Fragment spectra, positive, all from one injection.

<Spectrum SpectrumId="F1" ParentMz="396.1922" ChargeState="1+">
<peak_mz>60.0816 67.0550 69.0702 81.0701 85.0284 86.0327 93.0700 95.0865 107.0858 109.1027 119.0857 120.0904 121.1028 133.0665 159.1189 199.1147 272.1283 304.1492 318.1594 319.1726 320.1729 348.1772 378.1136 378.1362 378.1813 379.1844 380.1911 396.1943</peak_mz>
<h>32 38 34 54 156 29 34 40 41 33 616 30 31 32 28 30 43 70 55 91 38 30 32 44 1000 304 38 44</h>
<assignment>"" "" "" "C6H9+" "C4H5O2+" "" "" "" "C8H11+" "" "C9H11+" "" "" "" "" "" "C16H18NO3+" "" "C20H20N3O+ (loss of C2H6O3)" "" "" "" "" "" "C22H24N3O3+ (loss of H2O)" "" "" "C22H26N3O4+ precursor"</assignment>
</Spectrum>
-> Ion formula probably C22H26N3O4+. It comes off at 4.9 min.

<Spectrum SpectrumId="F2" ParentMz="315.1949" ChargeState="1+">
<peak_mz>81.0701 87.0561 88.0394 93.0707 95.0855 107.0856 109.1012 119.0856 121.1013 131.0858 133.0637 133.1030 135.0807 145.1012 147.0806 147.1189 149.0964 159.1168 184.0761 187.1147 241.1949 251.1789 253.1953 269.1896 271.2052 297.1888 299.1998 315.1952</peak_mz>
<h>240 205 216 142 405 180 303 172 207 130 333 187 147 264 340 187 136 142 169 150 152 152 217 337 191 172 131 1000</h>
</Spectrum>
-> Precursor loses CO2 to 271.2052, CH2O2 to 269.1896, CH2O2 + H2O to 251.1789, C2H2O3 to 241.1949. Small ions: 159.1168 C12H15+, 145.1012 C11H13+, 131.0858 C10H11+, 121.1013 C9H13+, 119.0856 C9H11+, 109.1012 C8H13+, 107.0856 C8H11+, 95.0855 C7H11+, 93.0707 C7H9+, 88.0394 C3H6NO2+, 87.0561 C3H7N2O+, 81.0701 C6H9+. It comes off at 4.7 min.

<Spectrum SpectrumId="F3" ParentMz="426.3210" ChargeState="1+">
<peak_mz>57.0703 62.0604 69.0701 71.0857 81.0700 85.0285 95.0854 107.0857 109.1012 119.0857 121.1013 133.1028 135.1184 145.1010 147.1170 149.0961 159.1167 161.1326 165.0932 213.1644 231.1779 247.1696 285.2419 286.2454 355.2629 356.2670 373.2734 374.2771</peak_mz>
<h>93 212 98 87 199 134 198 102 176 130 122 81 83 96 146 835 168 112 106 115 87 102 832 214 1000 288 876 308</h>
<assignment>"C4H9+" "" "C5H9+" "C5H11+" "C6H9+" "C4H5O2+" "C7H11+" "C8H11+" "C8H13+" "C9H11+" "C9H13+" "" "" "C11H13+" "C11H15+" "C10H13O+" "C12H15+" "C12H17+" "" "C16H21+" "" "" "C17H33O3+" "" "C24H35O2+ (loss of H9NO3)" "" "C24H37O3+ (loss of 2 H2O + NH3)" ""</assignment>
</Spectrum>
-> Ion formula probably C24H44NO5+. Likely class: Steroids and steroid derivatives. It comes off at 4.9 min.

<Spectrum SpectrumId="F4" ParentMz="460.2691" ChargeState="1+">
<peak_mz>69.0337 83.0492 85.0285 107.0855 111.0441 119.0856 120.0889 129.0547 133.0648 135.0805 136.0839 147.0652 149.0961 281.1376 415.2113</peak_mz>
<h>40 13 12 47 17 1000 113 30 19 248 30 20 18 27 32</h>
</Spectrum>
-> Small ions: 119.0856 C9H11+. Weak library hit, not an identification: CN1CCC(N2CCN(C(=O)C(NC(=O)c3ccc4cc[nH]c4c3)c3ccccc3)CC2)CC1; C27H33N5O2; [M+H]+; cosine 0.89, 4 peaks. It comes off at 4.9 min.

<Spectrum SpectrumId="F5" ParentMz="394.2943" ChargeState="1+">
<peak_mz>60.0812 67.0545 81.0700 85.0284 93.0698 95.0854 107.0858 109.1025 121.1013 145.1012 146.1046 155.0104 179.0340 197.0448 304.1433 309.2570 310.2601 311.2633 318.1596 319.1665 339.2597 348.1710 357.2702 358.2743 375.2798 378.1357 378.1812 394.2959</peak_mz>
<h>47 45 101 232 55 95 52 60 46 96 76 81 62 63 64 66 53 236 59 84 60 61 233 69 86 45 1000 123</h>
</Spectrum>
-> The ion is C23H40NO4+. A better scan would help confirm this. Some main peaks are unassigned, so the spectrum may be mixed. It comes off at 4.8 min.

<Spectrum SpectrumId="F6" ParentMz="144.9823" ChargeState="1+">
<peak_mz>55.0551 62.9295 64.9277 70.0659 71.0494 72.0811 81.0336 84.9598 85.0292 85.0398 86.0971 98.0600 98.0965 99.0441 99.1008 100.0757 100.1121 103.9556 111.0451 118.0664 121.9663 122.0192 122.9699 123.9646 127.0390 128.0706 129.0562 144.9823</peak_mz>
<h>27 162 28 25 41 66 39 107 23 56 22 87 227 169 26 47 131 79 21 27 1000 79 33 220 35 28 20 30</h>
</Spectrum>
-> Reads as inorganic or metal-containing ion. A better scan would help confirm this. It comes off at 4.7 min.

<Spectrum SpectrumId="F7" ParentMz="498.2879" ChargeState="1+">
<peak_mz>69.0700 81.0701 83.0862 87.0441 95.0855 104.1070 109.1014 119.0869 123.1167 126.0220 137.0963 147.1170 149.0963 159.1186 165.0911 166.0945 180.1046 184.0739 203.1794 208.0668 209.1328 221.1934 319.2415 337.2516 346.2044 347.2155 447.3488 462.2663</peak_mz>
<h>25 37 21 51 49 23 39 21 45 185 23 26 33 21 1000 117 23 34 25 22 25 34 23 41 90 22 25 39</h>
<assignment>"" "" "" "C4H7O2+" "C7H11+" "" "" "" "C9H15+" "C2H8NO3S+" "" "" "" "" "C10H13O2+" "" "" "" "" "" "" "" "" "C24H33O+" "C17H32NO4S+" "" "" ""</assignment>
</Spectrum>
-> C26H44NO6S+; most likely C26H43NO6S as [M+H]+. No structure assigned. Likely class: Prenol lipids. It comes off at 4.9 min.
Possible structures for C26H43NO6S [M+H]+ (probability): 0.15 Cc1c(C)c2c(c(C)c1O)CCC(C)(CCCC(C)CCCC(C)C(=O)NCCS(=O)(=O)O)O2 (in silico) | 0.85 other

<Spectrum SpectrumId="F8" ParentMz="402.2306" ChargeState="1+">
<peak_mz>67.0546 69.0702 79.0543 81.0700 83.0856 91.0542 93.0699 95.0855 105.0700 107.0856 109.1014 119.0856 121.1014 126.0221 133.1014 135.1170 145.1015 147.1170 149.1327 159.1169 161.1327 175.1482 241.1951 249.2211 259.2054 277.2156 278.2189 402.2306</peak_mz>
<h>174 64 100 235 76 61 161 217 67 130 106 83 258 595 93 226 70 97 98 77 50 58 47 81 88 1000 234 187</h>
<assignment>"C5H7+" "C5H9+" "C6H7+" "C6H9+" "C6H11+" "C7H7+" "C7H9+" "C7H11+" "C8H9+" "C8H11+" "C8H13+" "C9H11+" "C9H13+" "C2H8NO3S+" "C10H13+" "C10H15+" "C11H13+" "C11H15+" "C11H17+" "C12H15+" "C12H17+" "C13H19+" "C18H25+" "C17H29O+" "C18H27O+" "C18H29O2+" "" "C20H36NO5S+ precursor"</assignment>
</Spectrum>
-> Tentatively the lipid FA 18:3;O amide of taurine (C20H35NO5S, [M+H]+). It comes off at 4.7 min.

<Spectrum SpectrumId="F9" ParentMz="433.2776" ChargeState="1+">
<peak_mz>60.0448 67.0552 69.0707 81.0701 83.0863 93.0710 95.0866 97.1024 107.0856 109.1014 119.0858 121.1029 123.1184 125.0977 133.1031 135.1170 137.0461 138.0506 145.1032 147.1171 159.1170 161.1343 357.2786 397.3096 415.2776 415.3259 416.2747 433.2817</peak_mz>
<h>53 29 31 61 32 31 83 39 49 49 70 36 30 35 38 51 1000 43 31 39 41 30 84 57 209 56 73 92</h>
<assignment>"C2H6NO+" "" "" "C6H9+" "" "" "C7H11+" "" "C8H11+" "C8H13+" "C9H11+" "" "" "" "" "C10H15+" "C5H5N4O+" "" "" "" "C12H15+" "" "" "" "" "" "" "C23H37N4O4+ precursor"</assignment>
</Spectrum>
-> Ion formula probably C23H37N4O4+. A better scan would help confirm this. It comes off at 4.7 min.

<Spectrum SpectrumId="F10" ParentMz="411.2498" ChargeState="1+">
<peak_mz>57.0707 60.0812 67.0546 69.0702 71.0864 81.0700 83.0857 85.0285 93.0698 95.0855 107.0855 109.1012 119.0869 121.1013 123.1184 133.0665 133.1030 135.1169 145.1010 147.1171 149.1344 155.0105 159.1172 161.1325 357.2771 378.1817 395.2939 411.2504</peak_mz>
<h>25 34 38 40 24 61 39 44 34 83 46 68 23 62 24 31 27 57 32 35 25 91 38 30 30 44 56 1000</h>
<assignment>"C4H9+" "" "C5H7+" "C5H9+" "C5H11+" "C6H9+" "C6H11+" "C4H5O2+" "C7H9+" "C7H11+" "C8H11+" "C8H13+" "" "C9H13+" "" "" "" "C10H15+" "C11H13+" "C11H15+" "" "" "C12H15+" "C12H17+" "" "" "" "C24H36NaO4+ precursor"</assignment>
</Spectrum>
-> C24H36NaO4+; most likely C24H36O4 as [M+Na]+. No structure assigned. A better scan would help confirm this. It comes off at 4.9 min.

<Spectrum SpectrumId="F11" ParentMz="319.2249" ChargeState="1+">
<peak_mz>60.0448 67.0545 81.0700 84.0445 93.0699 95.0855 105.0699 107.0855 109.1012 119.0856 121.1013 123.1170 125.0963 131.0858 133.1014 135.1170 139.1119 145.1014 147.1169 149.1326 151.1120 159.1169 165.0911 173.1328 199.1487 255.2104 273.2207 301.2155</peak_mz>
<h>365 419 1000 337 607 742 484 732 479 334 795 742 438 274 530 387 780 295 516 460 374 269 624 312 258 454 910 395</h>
<assignment>"" "C5H7+" "C6H9+" "" "C7H9+" "C7H11+" "C8H9+" "C8H11+" "C8H13+" "C9H11+" "C9H13+" "C9H15+" "C8H13O+" "C10H11+" "C10H13+" "C10H15+" "C9H15O+" "C11H13+" "C11H15+" "C11H17+" "C10H15O+" "C12H15+" "C10H13O2+" "C13H17+" "C15H19+" "C19H27+ (loss of CH2O2 + H2O)" "C19H29O+ (loss of CH2O2)" "C20H29O2+ (loss of H2O)"</assignment>
</Spectrum>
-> C20H31O3+; most likely C20H30O3 as [M+H]+. No structure assigned. Likely class: Prenol lipids. It comes off at 4.9 min.
Possible structures (probability): 0.10 Steviol, C=C1CC23CCC4C(C)(C(=O)O)CCCC4(C)C2CCC1(O)C3 as [M+H]+ | 0.08 Isosteviol, CC12CCC3C(CCC4C(C)(C(=O)O)CCCC34C)(CC1=O)C2 as [M+H]+ | 0.06 C=C1CCC2C(C)(C(=O)O)CCCC2(C)C1CCC(=CCO)CO as [M+H-H2O]+ | 0.03 C=C1CCC2C(C)(C(=O)O)CCCC2(C)C1CCC1=CCOC1 as [M+H]+ | 0.73 other

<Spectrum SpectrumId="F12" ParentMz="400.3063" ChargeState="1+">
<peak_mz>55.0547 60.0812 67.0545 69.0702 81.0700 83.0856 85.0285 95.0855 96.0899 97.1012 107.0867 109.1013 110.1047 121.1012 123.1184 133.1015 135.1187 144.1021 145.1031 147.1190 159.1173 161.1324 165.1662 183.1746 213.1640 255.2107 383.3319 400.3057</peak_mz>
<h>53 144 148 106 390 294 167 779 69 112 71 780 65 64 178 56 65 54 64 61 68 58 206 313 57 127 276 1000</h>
<assignment>"C4H7+" "C3H10N+" "C5H7+" "C5H9+" "C6H9+" "C6H11+" "C4H5O2+" "C7H11+" "" "C7H13+" "" "C8H13+" "" "C9H13+" "" "C10H13+" "" "C7H14NO2+" "" "" "C12H15+" "C12H17+" "" "C12H23O+" "C16H21+" "C19H27+" "" "C22H42NO5+ precursor"</assignment>
</Spectrum>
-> Ion formula probably C22H42NO5+. It comes off at 4.7 min.

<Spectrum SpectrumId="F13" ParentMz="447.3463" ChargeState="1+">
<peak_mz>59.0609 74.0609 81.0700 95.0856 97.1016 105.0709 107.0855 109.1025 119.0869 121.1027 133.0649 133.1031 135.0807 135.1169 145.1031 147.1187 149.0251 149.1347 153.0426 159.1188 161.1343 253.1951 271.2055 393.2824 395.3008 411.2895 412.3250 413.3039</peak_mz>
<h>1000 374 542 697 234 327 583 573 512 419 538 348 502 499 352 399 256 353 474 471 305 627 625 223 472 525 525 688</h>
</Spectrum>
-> Small ions: 135.1169 C10H15+, 107.0855 C8H11+, 105.0709 C8H9+, 97.1016 C7H13+, 95.0856 C7H11+, 81.0700 C6H9+, 74.0609 C3H8NO+, 59.0609 C2H7N2+. It comes off at 4.8 min.

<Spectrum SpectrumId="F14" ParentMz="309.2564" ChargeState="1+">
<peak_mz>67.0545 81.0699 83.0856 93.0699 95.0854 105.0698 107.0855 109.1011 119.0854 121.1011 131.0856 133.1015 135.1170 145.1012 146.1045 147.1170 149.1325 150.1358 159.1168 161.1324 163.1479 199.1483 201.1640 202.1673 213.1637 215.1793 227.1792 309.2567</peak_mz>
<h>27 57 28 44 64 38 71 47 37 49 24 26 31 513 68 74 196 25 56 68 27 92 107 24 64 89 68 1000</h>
<assignment>"C5H7+" "C6H9+" "C6H11+" "C7H9+" "C7H11+" "C8H9+" "C8H11+" "C8H13+" "C9H11+" "C9H13+" "C10H11+" "C10H13+" "C10H15+" "C11H13+" "" "C11H15+" "C11H17+" "" "C12H15+" "C12H17+" "C12H19+" "C15H19+" "C15H21+" "" "C16H21+ (loss of C7H12)" "C16H23+ (loss of C7H10)" "C17H23+ (loss of C6H10)" "C23H33+ precursor"</assignment>
</Spectrum>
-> Ion formula probably C23H33+. Possibly formed in the source. It comes off at 4.8 min.

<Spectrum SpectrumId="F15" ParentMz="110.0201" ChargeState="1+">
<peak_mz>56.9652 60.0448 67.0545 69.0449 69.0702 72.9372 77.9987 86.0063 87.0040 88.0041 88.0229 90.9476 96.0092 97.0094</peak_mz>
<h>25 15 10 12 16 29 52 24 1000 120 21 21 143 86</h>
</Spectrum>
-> Likely magnesium adduct ion: MgC2H4N3O+. A better scan would help confirm this. It comes off at 4.9 min.

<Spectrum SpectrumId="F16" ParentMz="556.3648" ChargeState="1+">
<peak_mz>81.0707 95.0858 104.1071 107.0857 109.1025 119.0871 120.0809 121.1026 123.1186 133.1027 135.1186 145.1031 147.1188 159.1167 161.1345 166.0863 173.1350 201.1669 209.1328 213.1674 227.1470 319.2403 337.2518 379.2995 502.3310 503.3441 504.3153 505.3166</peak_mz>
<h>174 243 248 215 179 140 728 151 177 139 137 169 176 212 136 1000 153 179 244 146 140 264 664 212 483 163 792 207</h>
<assignment>"C6H9+" "C7H11+" "C5H14NO+" "C8H11+" "" "" "C8H10N+" "" "" "" "" "" "" "C12H15+" "" "C9H12NO2+" "" "" "C16H17+" "" "" "C24H31+" "C24H33O+" "C27H39O+" "C33H44NO3+ (loss of 3 H2O)" "" "" ""</assignment>
</Spectrum>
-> Likely Phe-CA, CC(CCC(=O)NC(Cc1ccccc1)C(=O)O)C1CCC2C3C(O)CC4CC(O)CCC4(C)C3CC(O)C12C or a close isomer (C33H49NO6, [M+H]+). Likely class: Steroids and steroid derivatives. It comes off at 4.7 min.
Possible structures for C33H49NO6 [M+H]+ (probability): 0.11 Phe-CA, CC(CCC(=O)NC(Cc1ccccc1)C(=O)O)C1CCC2C3C(O)CC4CC(O)CCC4(C)C3CC(O)C12C | 0.89 other

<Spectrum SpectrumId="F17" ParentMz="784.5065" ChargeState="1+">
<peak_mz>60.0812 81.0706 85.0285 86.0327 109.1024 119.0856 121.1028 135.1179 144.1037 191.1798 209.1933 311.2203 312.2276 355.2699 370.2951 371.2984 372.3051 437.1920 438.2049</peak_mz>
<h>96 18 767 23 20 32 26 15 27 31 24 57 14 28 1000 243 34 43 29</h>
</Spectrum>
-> Small ions: 85.0285 C4H5O2+, 60.0812 C3H10N+. Often a marker: 85.0285 (the acylcarnitine marker); isomers are possible. It comes off at 4.9 min.

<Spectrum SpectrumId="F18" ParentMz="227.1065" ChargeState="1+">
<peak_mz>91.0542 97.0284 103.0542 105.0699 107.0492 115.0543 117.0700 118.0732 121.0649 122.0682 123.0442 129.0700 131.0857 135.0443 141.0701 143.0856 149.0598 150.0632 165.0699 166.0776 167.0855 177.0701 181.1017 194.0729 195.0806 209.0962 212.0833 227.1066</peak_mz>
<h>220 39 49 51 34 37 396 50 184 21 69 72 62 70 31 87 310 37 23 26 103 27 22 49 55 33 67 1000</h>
<assignment>"C7H7+" "C5H5O2+" "C8H7+" "C8H9+" "C7H7O+" "C9H7+" "C9H9+" "" "C8H9O+" "" "C7H7O2+" "C10H9+ (loss of C5H6O2)" "C10H11+ (loss of C5H4O2)" "C8H7O2+ (loss of C7H8)" "C11H9+ (loss of C4H6O2)" "C11H11+ (loss of C4H4O2)" "C9H9O2+ (loss of C6H6)" "" "C13H9+ (loss of C2H6O2)" "" "C13H11+ (loss of C2H4O2)" "C14H9+ (loss of CH6O2)" "C14H13+ (loss of CH2O2)" "C14H10O+•" "C14H11O+ (loss of CH4O)" "C15H13O+ (loss of H2O)" "C14H12O2+•" "C15H15O2+ precursor"</assignment>
</Spectrum>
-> [M+H]+ of C15H14O2; best candidate, uncertain: Pinosylvin methyl ether, COc1cc(O)cc(C=Cc2ccccc2)c1. Likely class: Stilbenes. It comes off at 4.9 min.
Possible structures for C15H14O2 [M+H]+ (probability): 0.65 Pinosylvin methyl ether, COc1cc(O)cc(C=Cc2ccccc2)c1 | 0.04 C=C1C(OC)=CC(=O)C1C=Cc1ccccc1 | 0.03 5-methoxy-2-[(E)-2-phenylethenyl]phenol, COc1ccc(C=Cc2ccccc2)c(O)c1 | 0.28 other

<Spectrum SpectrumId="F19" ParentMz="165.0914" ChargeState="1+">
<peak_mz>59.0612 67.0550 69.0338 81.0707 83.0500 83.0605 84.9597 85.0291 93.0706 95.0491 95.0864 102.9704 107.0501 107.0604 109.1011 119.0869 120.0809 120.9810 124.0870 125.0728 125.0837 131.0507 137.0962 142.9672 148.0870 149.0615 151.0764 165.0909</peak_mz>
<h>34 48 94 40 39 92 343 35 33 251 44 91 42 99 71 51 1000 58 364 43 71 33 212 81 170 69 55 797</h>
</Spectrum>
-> Precursor loses CO to 137.0962. Small ions: 151.0764 C9H11O2+, 120.0809 C8H10N+, 109.1011 C8H13+, 107.0604 C6H7N2+, 69.0338 C4H5O+. Often a marker: 120.0809 (phenylalanine immonium); isomers are possible. It comes off at 4.9 min.

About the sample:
Sample origin: Mus musculus
Acquired on: Q-Exactive
Study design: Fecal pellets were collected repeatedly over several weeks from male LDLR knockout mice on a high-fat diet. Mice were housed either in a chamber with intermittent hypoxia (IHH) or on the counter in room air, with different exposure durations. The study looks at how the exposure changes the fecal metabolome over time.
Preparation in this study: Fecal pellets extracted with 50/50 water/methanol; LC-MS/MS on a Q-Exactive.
Sample: treatment: room air control; material: feces; dose: 8 weeks; latitude and longitude as deposited: 32.84 N, 117.26 W; medium: high-fat diet; cage: 4; extract: 50/50 water/methanol; genotype: LDLR knockout; time: collection 14; setting: On counter
Data set: Mouse Fecal Metabolites
MassIVE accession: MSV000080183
